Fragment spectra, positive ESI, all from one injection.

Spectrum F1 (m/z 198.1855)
81.070 23 C6H9+
83.086 53 C6H11+
97.101 37 C7H13+
107.085 21 C8H11+
115.924 100
139.924 41
157.934 31
163.148 61 C12H19+
181.159 32 C12H21O+
198.186 74 precursor
Annotation: Likely formula C12H23NO ([M+H]+, ion C12H24NO+).
Structure candidates for C12H25NO2 [M+H-H2O]+, most likely first: 3-hydroxydodecanamide, CCCCCCCCCC(O)CC(N)=O, p=19%; other, p=81%

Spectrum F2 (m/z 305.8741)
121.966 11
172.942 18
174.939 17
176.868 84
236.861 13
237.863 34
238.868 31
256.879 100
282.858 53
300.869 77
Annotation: Likely inorganic or metal-containing ion.

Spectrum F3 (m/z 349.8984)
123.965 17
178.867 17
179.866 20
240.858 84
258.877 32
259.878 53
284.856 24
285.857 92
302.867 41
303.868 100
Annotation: Likely inorganic or metal-containing ion.

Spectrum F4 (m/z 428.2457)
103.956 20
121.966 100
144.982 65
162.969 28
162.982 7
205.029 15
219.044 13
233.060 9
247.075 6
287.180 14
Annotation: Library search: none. Ranked ion formulas (unconfirmed): C22H38NO5S+ 0.10.

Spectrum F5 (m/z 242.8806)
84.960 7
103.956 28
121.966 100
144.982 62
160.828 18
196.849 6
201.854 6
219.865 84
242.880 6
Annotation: Likely inorganic or metal-containing ion.

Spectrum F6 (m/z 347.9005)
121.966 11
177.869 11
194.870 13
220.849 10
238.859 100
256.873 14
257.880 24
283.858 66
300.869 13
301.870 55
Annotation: Likely inorganic or metal-containing ion.

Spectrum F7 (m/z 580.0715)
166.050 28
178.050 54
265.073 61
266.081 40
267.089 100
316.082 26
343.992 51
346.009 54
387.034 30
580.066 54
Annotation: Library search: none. No formula scored well.

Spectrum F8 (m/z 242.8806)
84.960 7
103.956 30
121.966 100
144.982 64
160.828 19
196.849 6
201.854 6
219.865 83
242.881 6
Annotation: Likely inorganic or metal-containing ion.

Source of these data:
Acquired on: Q Exactive
Preparation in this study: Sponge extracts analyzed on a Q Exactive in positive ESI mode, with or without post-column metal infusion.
Sample: material: sponge extract; method: positive mode, Fe/Cu/Zn infusion
Project: 06102022 QE pos-mode
